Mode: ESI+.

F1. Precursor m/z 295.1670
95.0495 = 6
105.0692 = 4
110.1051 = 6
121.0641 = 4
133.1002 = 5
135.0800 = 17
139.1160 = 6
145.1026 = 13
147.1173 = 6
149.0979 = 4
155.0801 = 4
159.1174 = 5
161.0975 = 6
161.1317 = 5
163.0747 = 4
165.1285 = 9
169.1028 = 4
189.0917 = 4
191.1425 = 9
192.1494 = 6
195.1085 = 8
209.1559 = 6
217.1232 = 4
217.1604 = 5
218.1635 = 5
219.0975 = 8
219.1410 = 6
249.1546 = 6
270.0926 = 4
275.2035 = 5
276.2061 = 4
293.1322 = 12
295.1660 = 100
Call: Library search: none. No confident formula. Fragments with one fitting formula: 161.1317 C12H17+, 159.1174 C12H15+, 147.1173 C11H15+, 105.0692 C8H9+, 95.0495 C6H7O+. RT 219 s.

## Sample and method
Source: Cyanobacteria
Acquired on: maXis
Study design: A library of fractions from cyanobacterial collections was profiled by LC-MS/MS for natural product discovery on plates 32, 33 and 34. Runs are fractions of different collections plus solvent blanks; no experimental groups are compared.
Data set: Cyanobacteria Plate 32 33 34
Tags: cyanobacterial extracts
Accession: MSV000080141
